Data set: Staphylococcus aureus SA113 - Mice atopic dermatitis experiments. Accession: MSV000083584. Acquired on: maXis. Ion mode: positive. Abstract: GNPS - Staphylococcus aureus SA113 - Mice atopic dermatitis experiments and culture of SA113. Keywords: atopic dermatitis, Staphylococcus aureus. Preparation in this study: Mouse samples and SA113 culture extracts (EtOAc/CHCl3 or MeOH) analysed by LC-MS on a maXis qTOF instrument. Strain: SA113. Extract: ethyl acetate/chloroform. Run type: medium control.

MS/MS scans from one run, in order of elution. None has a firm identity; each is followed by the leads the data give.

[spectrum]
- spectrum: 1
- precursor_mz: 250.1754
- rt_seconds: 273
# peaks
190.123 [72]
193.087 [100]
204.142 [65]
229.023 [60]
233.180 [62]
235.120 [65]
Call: Ion formula C13H25NNaO2+; adduct and structure open. Another ion of the same compound would help confirm this.

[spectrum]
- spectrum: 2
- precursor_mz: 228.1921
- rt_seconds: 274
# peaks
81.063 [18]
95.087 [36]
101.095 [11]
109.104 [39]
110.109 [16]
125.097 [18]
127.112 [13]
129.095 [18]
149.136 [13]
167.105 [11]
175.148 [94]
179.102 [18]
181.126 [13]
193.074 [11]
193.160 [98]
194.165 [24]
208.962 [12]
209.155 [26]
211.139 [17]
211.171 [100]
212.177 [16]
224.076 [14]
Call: Ion formula probably C13H26NO2+.
Assigned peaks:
  95.087: C7H11+
  101.095: C6H13O+
  125.097: C8H13O+
  127.112: C8H15O+
  175.148: C13H19+ (2 H2O + NH3 lost)
  193.160: C13H21O+ (H2O + NH3 lost)
  211.171: C13H23O2+ (NH3 lost)

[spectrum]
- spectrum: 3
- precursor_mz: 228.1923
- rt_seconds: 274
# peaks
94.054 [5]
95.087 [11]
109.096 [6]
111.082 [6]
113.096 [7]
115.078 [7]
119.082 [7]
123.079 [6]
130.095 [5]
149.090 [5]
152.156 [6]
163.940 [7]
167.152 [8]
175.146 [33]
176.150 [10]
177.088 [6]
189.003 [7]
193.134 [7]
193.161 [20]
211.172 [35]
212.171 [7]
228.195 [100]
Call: Ion formula C13H26NO2+; adduct and structure open. A better scan would help confirm this.

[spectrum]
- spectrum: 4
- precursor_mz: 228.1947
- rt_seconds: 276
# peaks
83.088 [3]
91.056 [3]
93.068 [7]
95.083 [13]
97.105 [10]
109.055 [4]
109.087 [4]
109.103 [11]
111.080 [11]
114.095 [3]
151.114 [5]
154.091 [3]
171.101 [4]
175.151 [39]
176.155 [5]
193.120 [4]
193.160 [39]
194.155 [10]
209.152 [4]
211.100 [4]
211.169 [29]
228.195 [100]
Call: C13H26NO2+; most likely C13H25NO2 as [M+H]+. No structure assigned.
Assigned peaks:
  93.068: C7H9+
  109.103: C8H13+
  111.080: C7H11O+
  151.114: C10H15O+ (C3H11NO lost)
  193.160: C13H21O+ (H2O + NH3 lost)
  194.155: C12H20NO+ (CH6O lost)
  211.169: C13H23O2+ (NH3 lost)
  228.195: precursor

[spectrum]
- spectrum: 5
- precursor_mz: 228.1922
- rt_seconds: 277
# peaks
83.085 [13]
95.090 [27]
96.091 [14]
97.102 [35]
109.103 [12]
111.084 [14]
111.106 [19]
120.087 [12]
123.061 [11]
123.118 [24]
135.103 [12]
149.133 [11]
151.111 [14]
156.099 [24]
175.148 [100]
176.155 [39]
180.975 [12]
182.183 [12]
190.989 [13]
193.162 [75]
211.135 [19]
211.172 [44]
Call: C13H26NO2+; most likely C13H25NO2 as [M+H]+. No structure assigned.
Assigned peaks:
  83.085: C6H11+
  97.102: C7H13+
  123.118: C9H15+
  149.133: C11H17+ (C2H9NO2 lost)
  151.111: C10H15O+ (C3H11NO lost)
  175.148: C13H19+ (2 H2O + NH3 lost)
  211.172: C13H23O2+ (NH3 lost)
Possible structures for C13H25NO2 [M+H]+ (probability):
  14% 1-(heptan-2-ylamino)cyclopentane-1-carboxylic acid, CCCCCC(C)NC1(C(=O)O)CCCC1
  86% something else

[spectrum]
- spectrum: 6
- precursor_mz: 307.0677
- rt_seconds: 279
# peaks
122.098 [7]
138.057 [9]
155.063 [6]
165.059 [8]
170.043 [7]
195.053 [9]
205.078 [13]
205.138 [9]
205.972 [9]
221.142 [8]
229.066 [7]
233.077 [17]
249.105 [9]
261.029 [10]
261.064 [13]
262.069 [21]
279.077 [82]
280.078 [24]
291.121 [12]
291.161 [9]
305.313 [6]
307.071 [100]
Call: Mass differences fit CO to 279.077, CH2O2 to 261.064, C2H6O to 261.029. Small ions: 122.098 C8H12N+.

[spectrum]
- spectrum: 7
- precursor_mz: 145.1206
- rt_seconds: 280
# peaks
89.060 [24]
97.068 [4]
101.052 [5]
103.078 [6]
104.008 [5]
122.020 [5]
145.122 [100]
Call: [M+H]+ of C8H16O2; best candidate, uncertain: octanoate, CCCCCCCC(=O)O.

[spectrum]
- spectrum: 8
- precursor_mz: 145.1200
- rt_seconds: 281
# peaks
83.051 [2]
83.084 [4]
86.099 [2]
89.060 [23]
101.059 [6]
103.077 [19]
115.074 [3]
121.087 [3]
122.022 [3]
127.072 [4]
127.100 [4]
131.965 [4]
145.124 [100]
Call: Ion formula C8H17O2+; adduct and structure open. A better scan would help confirm this.

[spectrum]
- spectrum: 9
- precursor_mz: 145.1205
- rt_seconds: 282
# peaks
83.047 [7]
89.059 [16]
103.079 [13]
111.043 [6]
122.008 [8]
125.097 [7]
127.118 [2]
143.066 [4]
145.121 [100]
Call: C8H17O2+; most likely C8H16O2 as [M+H]+. No structure assigned.

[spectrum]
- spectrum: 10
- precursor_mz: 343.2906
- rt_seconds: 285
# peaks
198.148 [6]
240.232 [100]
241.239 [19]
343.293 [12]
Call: Ion formula probably C19H39N2O3+.
Assigned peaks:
  198.148: C11H20NO2+
  240.232: C15H30NO+
  343.293: precursor

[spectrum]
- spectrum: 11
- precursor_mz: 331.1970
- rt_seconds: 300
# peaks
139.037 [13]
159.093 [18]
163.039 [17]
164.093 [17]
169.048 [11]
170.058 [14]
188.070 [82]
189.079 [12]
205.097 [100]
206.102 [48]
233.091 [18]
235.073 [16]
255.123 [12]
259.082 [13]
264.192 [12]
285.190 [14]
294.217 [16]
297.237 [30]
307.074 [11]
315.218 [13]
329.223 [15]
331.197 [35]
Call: Likely Trp-C8:0, CCCCCCCC(=O)NC(Cc1c[nH]c2ccccc12)C(=O)O or a close isomer (C19H26N2O3, [M+H]+).
Assigned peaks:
  159.093: C10H11N2+
  163.039: C9H7O3+
  188.070: C11H10NO2+
  205.097: C11H13N2O2+
  233.091: C12H13N2O3+ (C7H14 lost)
Possible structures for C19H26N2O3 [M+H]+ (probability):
  43% Trp-C8:0, CCCCCCCC(=O)NC(Cc1c[nH]c2ccccc12)C(=O)O
  57% something else

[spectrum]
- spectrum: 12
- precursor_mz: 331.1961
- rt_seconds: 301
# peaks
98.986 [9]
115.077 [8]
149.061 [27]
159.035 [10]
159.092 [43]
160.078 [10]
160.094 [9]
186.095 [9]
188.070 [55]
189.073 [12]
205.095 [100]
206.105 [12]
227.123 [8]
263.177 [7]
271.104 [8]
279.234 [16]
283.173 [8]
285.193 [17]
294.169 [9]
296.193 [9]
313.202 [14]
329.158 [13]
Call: Ion formula probably C19H27N2O3+.

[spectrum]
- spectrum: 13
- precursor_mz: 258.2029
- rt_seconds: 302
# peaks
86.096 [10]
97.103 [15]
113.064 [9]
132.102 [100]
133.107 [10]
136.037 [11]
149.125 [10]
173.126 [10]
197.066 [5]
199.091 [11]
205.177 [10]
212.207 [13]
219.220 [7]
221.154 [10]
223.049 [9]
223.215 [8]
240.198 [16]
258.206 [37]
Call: Ion formula probably C14H28NO3+. Likely class: Carboxylic acids and derivatives.
Assigned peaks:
  86.096: C5H12N+
  132.102: C6H14NO2+
  240.198: C14H26NO2+ (H2O lost)
  258.206: precursor
Possible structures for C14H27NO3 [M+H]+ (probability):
  36% Leu-C8:0, CCCCCCCC(=O)NC(CC(C)C)C(=O)O
  64% something else

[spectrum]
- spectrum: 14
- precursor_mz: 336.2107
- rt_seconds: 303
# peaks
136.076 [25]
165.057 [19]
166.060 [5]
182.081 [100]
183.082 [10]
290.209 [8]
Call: [M+H]+ of C19H29NO4; best candidate, uncertain: C10:0 N-Acyl Tyrosine, CCCCCCCCCC(=O)NC(Cc1ccc(O)cc1)C(=O)O. Likely class: Carboxylic acids and derivatives.
Assigned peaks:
  136.076: C8H10NO+
  165.057: C9H9O3+
  182.081: C9H12NO3+
  290.209: C18H28NO2+ (CH2O2 lost)
Possible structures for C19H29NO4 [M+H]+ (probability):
  62% C10:0 N-Acyl Tyrosine, CCCCCCCCCC(=O)NC(Cc1ccc(O)cc1)C(=O)O
  38% something else

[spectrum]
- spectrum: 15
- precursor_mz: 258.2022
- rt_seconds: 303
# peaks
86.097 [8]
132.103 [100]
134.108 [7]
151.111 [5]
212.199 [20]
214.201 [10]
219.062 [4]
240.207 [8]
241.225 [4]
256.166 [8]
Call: C14H28NO3+; most likely C14H27NO3 as [M+H]+. No structure assigned. Likely class: Carboxylic acids and derivatives. A better scan would help confirm this.
Assigned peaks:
  86.097: C5H12N+
  132.103: C6H14NO2+
  212.199: C13H26NO+ (CH2O2 lost)

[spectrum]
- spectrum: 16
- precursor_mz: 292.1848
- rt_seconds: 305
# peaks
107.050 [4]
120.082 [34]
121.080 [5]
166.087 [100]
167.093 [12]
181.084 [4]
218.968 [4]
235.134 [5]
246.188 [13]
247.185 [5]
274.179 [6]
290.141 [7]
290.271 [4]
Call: [M+H]+ of C17H25NO3; best candidate, uncertain: Phe-C8:0, CCCCCCCC(=O)NC(Cc1ccccc1)C(=O)O. Likely class: Carboxylic acids and derivatives.
Assigned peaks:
  107.050: C7H7O+
  120.082: C8H10N+
  166.087: C9H12NO2+
  235.134: C14H19O3+ (C3H7N lost)
  246.188: C16H24NO+ (CH2O2 lost)
  274.179: C17H24NO2+ (H2O lost)
Possible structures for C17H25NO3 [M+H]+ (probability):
  52% Phe-C8:0, CCCCCCCC(=O)NC(Cc1ccccc1)C(=O)O
  48% something else

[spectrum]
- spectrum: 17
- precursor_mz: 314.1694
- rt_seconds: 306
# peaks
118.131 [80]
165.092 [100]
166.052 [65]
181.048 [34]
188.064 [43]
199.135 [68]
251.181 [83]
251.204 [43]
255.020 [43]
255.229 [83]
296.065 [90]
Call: Ion formula C17H25NNaO3+; adduct and structure open. Another ion of the same compound would help confirm this.

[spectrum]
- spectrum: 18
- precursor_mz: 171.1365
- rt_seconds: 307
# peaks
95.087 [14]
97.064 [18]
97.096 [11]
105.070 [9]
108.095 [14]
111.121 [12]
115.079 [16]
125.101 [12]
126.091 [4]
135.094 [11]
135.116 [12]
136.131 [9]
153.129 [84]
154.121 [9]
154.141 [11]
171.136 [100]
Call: Mass differences fit 2 H2O to 135.116. Small ions: 95.087 C7H11+.

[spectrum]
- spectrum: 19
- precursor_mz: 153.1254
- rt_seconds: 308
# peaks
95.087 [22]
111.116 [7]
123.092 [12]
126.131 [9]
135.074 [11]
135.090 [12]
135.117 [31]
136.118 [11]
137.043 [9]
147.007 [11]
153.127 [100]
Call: C10H17O+; most likely C10H16O as [M+H]+. No structure assigned.

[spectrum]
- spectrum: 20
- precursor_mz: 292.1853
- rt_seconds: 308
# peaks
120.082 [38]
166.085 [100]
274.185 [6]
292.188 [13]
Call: [M+H]+ of C17H25NO3; best candidate, uncertain: Phe-C8:0, CCCCCCCC(=O)NC(Cc1ccccc1)C(=O)O. Likely class: Carboxylic acids and derivatives.
Assigned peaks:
  120.082: C8H10N+
  166.085: C9H12NO2+
  292.188: precursor
Possible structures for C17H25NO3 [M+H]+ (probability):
  53% Phe-C8:0, CCCCCCCC(=O)NC(Cc1ccccc1)C(=O)O
  47% something else

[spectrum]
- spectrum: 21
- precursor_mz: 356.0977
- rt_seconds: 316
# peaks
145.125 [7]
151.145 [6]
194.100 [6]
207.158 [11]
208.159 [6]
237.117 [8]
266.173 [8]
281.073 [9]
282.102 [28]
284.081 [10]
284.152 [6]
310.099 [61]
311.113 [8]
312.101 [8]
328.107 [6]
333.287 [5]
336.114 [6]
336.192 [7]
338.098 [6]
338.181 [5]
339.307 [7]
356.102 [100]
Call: Mass differences fit CO to 328.107, C2H2O3 to 282.102.

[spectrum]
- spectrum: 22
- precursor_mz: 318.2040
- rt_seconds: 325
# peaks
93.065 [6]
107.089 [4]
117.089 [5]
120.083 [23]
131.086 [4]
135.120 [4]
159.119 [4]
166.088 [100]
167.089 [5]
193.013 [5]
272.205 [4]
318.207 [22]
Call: Ion formula probably C19H28NO3+. A better scan would help confirm this.
Assigned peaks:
  131.086: C10H11+
  159.119: C12H15+
  166.088: C9H12NO2+
  318.207: precursor
